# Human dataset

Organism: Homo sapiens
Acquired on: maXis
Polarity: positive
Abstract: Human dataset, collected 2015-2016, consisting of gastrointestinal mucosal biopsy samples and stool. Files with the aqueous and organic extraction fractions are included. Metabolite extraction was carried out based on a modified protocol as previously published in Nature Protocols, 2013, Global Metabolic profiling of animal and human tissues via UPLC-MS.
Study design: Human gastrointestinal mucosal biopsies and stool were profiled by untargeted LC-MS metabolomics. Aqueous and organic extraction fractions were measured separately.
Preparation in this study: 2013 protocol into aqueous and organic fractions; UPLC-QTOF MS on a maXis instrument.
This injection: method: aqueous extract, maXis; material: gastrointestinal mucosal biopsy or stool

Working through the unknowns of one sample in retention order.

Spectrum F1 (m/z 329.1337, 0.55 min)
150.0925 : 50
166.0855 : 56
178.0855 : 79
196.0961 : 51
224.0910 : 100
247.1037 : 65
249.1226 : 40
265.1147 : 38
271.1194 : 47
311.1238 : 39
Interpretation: Ion formula probably C14H21N2O7+. Estimated probability 0.59.
Peaks:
  150.0925 C9H12NO+
  166.0855 C9H12NO2+
  178.0855 C10H12NO2+
  196.0961 C10H14NO3+
  224.0910 C11H14NO4+
  249.1226 C13H17N2O3+
  271.1194 C13H19O6+
  311.1238 C14H19N2O6+
Chance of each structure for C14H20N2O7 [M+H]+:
  O=C(O)CN(CC(=O)O)C1CCCCC1N1CC(=O)OC(=O)C1 (0.07)
  CC(CCC(=O)O)C1CC(=O)N(CCC(=O)O)C(=O)N(C)C1=O (0.05)
  something else (0.88)

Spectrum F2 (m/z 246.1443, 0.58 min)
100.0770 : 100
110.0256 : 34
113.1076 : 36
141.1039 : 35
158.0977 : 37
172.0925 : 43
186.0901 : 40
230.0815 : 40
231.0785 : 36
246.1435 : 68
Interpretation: Low-mass fragments fit 113.1076 C6H13N2+, 100.0770 C5H10NO+.

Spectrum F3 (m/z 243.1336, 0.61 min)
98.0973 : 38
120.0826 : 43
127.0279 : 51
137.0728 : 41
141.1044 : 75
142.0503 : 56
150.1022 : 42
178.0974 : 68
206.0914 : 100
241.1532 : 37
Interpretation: Ion formula probably C11H19N2O4+. This scan alone may not settle the call. Much of the strong signal is not assigned to this ion.
